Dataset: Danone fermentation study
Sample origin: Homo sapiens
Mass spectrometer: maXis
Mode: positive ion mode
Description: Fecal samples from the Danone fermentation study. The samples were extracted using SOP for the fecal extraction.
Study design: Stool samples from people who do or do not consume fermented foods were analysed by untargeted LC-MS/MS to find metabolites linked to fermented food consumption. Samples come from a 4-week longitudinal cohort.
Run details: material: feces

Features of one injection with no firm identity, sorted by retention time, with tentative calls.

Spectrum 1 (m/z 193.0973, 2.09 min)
193.0963  9999 [precursor]
147.0916  3940 [C9H11N2+]
148.0959  810
145.0797  361
172.0728  321
168.0764  297
174.0977  265
135.0441  257 [C8H7O2+]
139.0766  241
132.0675  233
135.0846  217
137.0984  217
168.9996  193
179.1225  193
133.0759  185 [C8H9N2+]
150.0861  185
175.0260  185
178.0690  185
175.1088  177
146.0611  169
148.0725  169
99.0435  161 [C5H7O2+]
118.0626  152
Ion formula probably C10H13N2O2+. The call may need more than this one scan. Estimated probability 0.84.

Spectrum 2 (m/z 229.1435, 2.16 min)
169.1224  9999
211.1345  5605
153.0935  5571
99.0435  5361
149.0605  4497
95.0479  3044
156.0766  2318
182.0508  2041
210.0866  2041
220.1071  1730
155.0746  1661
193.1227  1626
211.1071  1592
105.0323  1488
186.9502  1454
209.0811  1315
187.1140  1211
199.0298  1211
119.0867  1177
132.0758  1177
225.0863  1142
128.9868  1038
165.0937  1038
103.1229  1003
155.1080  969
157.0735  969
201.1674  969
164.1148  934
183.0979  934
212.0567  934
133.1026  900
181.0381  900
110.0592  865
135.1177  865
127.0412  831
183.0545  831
Composition C12H21O4+; not identified further.

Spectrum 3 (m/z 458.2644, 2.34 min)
458.2640  9999 [precursor]
222.1123  2434 [C12H16NO3+]
206.1144  1490
293.1837  763
123.0427  631 [C7H7O2+]
441.2366  624 [C25H33N2O5+]
86.0953  603 [C5H12N+]
277.1904  555 [C16H25N2O2+]
243.1379  520 [C16H19O2+]
107.0535  458
294.2022  430 [C12H28N3O5+]
342.2004  402 [C16H28N3O5+]
229.1580  395 [C16H21O+]
221.1311  381 [C17H17+]
149.0575  374 [C7H7N3O+•]
456.1251  340
292.1992  312
141.0647  305 [C6H9N2O2+]
223.1115  291 [C16H15O+]
312.1387  277
295.2195  270
398.2262  270
239.1372  263 [C12H19N2O3+]
250.0298  263
310.2193  257
321.0744  257
362.7047  257
363.1476  257
272.1342  250
117.0579  243
96.0811  236 [C6H10N+]
147.0330  236
319.1912  236
382.0449  236
439.2848  236
385.0560  229
Ion formula probably C25H36N3O5+. Estimated probability 0.84.
